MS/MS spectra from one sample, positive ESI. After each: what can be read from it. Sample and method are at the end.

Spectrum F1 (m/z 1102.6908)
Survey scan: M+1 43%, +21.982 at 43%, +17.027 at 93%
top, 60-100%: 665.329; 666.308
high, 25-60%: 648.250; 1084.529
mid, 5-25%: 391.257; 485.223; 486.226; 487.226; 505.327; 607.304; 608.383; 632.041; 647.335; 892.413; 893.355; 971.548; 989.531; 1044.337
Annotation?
[M+H]+ of C60H92N8O11; a weak lead is Aureobasidin A, CCC(C)C1NC(=O)C2CCCN2C(=O)C(Cc2ccccc2)N(C)C(=O)C(Cc2ccccc2)NC(=O)C(C(C)C)N(C)C(=O)C(C(C)CC)OC(=O)C(C(C)(C)O)N(C)C(=O)C(CC(C)C)NC(=O)C(C(C)C)N(C)C1=O or something close to it. What was isolated is the M+1 isotope of that ion. Retention 27.8 min. Collision energy 35.

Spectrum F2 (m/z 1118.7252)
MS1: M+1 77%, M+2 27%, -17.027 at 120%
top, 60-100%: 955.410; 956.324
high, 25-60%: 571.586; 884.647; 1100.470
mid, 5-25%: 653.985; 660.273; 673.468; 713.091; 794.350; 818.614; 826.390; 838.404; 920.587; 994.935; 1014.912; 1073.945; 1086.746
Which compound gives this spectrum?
Best ion formula, uncertain: C60H96N9O11+. This ion alone may not settle the call. Some main peaks are unassigned, so the spectrum may be mixed. Retention 27.9 min. Collision energy 35.

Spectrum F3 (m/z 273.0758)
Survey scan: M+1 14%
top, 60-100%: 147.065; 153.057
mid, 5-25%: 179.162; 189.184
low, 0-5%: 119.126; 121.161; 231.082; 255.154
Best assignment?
Likely siloxane background ion. Retention 28.5 min. Collision energy 35.

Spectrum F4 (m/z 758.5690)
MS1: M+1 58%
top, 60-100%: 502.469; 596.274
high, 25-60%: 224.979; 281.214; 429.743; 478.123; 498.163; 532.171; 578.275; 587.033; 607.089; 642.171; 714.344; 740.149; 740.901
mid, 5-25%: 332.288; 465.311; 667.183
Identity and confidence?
Best ion formula, uncertain: C42H81NO8P+. Some main peaks are unassigned, so the spectrum may be mixed. Retention 27.9 min. Collision energy 35.

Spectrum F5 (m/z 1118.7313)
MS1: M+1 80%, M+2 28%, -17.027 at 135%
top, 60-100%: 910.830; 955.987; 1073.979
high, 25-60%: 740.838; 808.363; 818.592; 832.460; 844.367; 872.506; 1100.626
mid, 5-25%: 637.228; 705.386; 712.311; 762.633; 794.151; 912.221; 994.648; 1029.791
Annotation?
Best ion formula, uncertain: C60H96N9O11+. This ion alone may not settle the call. Some main peaks are unassigned, so the spectrum may be mixed. Retention 28.0 min. Collision energy 35.

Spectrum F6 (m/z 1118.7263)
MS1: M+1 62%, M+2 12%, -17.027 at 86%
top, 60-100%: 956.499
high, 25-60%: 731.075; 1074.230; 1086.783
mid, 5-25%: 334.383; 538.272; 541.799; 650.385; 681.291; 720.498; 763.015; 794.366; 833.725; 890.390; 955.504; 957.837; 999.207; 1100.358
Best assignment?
Best ion formula, uncertain: C60H96N9O11+. This ion alone may not settle the call. Some main peaks are unassigned, so the spectrum may be mixed. Retention 28.1 min. Collision energy 35.

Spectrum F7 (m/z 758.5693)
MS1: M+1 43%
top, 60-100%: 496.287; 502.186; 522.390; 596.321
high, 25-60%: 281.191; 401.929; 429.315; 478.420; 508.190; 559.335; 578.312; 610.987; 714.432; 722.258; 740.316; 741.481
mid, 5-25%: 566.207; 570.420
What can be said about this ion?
Best ion formula, uncertain: C42H81NO8P+. Some main peaks are unassigned, so the spectrum may be mixed. Retention 28.6 min. Collision energy 35.

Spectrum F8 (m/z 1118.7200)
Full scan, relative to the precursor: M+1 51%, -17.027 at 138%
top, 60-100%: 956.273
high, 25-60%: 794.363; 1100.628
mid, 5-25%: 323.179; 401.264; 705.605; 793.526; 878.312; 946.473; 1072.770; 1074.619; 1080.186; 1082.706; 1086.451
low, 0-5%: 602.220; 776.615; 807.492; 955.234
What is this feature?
Best ion formula, uncertain: C60H96N9O11+. This ion alone may not settle the call. Some main peaks are unassigned, so the spectrum may be mixed. Retention 28.0 min. Collision energy 35.

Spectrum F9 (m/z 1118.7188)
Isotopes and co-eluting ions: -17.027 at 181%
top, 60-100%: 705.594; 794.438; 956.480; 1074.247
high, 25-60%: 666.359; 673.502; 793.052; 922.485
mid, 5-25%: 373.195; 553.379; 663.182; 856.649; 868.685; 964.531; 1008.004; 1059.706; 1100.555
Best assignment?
Best ion formula, uncertain: C60H96N9O11+. This ion alone may not settle the call. Some main peaks are unassigned, so the spectrum may be mixed. Retention 28.1 min. Collision energy 35.

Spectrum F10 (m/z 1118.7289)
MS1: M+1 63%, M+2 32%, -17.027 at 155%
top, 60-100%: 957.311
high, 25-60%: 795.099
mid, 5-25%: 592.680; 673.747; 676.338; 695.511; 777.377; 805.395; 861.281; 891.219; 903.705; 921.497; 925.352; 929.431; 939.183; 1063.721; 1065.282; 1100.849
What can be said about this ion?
Best ion formula, uncertain: C60H96N9O11+. This ion alone may not settle the call. Some main peaks are unassigned, so the spectrum may be mixed. Retention 27.8 min. Collision energy 35.

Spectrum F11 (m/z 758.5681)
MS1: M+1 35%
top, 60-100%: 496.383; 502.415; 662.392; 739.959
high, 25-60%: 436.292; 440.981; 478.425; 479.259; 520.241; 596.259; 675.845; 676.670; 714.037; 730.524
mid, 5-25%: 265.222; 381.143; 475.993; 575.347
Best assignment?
Best ion formula, uncertain: C42H81NO8P+. Some main peaks are unassigned, so the spectrum may be mixed. Retention 28.8 min. Collision energy 35.

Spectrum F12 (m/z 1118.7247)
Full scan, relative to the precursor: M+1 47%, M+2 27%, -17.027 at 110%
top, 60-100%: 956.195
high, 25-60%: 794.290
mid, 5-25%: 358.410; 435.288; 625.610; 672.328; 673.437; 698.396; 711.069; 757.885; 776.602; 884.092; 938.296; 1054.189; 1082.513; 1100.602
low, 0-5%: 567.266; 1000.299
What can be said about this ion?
Best ion formula, uncertain: C60H96N9O11+. This ion alone may not settle the call. Some main peaks are unassigned, so the spectrum may be mixed. Retention 27.9 min. Collision energy 35.

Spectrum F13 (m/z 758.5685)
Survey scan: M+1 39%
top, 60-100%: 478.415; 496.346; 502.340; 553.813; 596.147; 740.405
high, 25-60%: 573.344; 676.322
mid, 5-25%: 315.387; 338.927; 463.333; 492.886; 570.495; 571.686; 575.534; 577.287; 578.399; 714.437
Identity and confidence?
Best ion formula, uncertain: C42H81NO8P+. Some main peaks are unassigned, so the spectrum may be mixed. Retention 29.1 min. Collision energy 35.

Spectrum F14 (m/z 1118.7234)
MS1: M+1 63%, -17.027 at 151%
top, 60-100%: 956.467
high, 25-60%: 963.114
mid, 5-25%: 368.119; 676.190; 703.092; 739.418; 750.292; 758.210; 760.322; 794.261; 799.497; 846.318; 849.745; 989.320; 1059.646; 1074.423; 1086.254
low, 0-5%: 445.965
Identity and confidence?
Best ion formula, uncertain: C60H96N9O11+. This ion alone may not settle the call. Some main peaks are unassigned, so the spectrum may be mixed. Retention 28.0 min. Collision energy 35.

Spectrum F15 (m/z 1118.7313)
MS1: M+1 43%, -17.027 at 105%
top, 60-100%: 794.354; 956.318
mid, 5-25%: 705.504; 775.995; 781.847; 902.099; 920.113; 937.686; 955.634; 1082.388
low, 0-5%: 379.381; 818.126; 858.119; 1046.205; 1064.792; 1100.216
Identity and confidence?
Best ion formula, uncertain: C60H96N9O11+. This ion alone may not settle the call. Retention 27.6 min. Collision energy 35.
Peak formulas, by exact mass: 794.354 = C37H48N9O11+

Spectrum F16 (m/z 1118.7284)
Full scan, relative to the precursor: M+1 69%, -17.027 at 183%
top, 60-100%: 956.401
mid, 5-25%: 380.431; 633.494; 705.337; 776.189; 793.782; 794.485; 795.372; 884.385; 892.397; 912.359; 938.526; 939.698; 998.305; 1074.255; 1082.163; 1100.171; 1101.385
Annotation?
Best ion formula, uncertain: C60H96N9O11+. This ion alone may not settle the call. Some main peaks are unassigned, so the spectrum may be mixed. Retention 27.6 min. Collision energy 35.

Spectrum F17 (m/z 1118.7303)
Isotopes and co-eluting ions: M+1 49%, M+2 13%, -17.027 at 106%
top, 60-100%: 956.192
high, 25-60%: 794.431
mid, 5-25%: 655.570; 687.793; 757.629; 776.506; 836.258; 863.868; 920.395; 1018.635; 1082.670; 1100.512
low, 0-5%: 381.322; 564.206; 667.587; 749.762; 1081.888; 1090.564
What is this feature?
Best ion formula, uncertain: C60H96N9O11+. This ion alone may not settle the call. Some main peaks are unassigned, so the spectrum may be mixed. Retention 27.7 min. Collision energy 35.

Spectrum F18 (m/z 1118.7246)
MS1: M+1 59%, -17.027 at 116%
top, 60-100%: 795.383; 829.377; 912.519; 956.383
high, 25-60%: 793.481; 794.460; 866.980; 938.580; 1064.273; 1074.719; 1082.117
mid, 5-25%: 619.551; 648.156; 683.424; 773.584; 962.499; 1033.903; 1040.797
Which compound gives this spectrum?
Best ion formula, uncertain: C60H96N9O11+. This ion alone may not settle the call. Retention 27.5 min. Collision energy 35.

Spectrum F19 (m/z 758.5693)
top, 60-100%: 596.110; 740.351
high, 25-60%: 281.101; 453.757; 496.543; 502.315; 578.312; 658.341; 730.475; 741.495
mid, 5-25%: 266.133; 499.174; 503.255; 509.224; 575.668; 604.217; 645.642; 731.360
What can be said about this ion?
Best ion formula, uncertain: C42H81NO8P+. Some main peaks are unassigned, so the spectrum may be mixed. Retention 27.6 min. Collision energy 35.

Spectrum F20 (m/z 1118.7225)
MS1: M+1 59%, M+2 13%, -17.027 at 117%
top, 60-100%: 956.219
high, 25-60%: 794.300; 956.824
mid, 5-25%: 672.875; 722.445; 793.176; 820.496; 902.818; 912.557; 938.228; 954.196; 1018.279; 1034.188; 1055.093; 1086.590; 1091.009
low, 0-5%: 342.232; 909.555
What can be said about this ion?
Best ion formula, uncertain: C60H96N9O11+. This ion alone may not settle the call. Some main peaks are unassigned, so the spectrum may be mixed. Retention 27.9 min. Collision energy 35.

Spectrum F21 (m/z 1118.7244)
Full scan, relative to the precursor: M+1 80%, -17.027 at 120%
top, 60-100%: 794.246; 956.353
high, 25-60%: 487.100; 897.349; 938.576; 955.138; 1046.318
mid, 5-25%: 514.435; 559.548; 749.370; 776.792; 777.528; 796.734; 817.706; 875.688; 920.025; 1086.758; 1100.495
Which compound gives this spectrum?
Best ion formula, uncertain: C60H96N9O11+. This ion alone may not settle the call. Some main peaks are unassigned, so the spectrum may be mixed. Retention 27.8 min. Collision energy 35.

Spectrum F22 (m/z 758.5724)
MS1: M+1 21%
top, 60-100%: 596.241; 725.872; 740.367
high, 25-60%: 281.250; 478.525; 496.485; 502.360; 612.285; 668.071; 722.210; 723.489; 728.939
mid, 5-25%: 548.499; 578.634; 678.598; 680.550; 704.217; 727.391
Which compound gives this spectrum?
Best ion formula, uncertain: C42H81NO8P+. Some main peaks are unassigned, so the spectrum may be mixed. Retention 28.7 min. Collision energy 35.

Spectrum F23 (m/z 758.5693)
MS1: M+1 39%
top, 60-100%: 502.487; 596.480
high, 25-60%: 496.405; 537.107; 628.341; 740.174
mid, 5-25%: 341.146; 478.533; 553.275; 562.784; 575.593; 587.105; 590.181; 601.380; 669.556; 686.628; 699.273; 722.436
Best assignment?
Best ion formula, uncertain: C42H81NO8P+. Retention 29.2 min. Collision energy 35.

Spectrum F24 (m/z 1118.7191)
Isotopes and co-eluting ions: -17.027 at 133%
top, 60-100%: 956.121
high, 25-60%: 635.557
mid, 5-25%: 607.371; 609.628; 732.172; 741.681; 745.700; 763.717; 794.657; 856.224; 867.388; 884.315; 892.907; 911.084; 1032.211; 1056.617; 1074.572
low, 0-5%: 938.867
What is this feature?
Best ion formula, uncertain: C60H96N9O11+. This ion alone may not settle the call. Some main peaks are unassigned, so the spectrum may be mixed. Retention 27.6 min. Collision energy 35.

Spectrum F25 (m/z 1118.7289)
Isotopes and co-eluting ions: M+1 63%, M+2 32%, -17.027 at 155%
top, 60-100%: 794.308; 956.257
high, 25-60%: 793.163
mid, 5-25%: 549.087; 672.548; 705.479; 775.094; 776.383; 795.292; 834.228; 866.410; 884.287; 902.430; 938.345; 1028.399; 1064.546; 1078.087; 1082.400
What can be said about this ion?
Best ion formula, uncertain: C60H96N9O11+. This ion alone may not settle the call. Some main peaks are unassigned, so the spectrum may be mixed. Retention 27.8 min. Collision energy 35.

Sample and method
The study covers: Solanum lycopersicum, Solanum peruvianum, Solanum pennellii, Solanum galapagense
MS platform: LTQ-FT (Thermo Fisher Scientific)
Run details: tissue: fruit; organism: Solanum pimpinellifolium; cultivar: LA1589
Project: Comparison of fruit metabolites among tomato varieties 2
